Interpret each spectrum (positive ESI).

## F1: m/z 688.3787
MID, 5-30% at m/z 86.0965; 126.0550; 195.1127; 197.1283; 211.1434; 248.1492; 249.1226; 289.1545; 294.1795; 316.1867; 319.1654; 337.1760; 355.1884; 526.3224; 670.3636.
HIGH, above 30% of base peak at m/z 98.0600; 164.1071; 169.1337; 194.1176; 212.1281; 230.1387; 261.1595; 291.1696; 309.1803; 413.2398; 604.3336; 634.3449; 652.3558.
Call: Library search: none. Formula: undetermined. Losses from the precursor: 2 H2O to 652.3558, 3 H2O to 634.3449. Low-mass fragments fit 86.0965 C5H12N+. Commonly read as 86.0965 (leucine or isoleucine immonium), though other structures fit. Retention 1.9 min.

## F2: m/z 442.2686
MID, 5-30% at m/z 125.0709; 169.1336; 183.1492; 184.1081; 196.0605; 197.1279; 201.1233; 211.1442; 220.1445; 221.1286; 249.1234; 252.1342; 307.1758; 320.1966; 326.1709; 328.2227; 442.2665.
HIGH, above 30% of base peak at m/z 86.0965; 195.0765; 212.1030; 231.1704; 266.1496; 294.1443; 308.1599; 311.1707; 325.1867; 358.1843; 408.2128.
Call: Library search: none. Formula: undetermined. Low-mass fragments fit 86.0965 C5H12N+. Commonly read as 86.0965 (leucine or isoleucine immonium), though other structures fit. Retention 2.0 min.

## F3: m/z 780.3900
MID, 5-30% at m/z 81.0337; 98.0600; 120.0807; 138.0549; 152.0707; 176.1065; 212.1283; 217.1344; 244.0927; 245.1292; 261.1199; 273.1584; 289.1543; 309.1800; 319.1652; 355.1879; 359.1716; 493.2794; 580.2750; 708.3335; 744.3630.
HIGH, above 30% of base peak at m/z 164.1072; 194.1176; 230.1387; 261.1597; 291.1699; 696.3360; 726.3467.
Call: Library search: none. Formula: undetermined. Low-mass fragments fit 120.0807 C8H10N+. Commonly read as 120.0807 (phenylalanine immonium), though other structures fit. Retention 2.2 min.

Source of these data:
Organism or sample type: Zea mays, Bacillus subtilis
Instrument: Q-Exactive
Study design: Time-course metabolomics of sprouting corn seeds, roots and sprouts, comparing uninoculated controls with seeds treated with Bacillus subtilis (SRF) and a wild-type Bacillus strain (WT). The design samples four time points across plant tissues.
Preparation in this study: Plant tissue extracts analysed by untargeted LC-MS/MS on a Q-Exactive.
Sample metadata: material: seed; time: time point T1
Dataset: Corn Time Laps II
Repository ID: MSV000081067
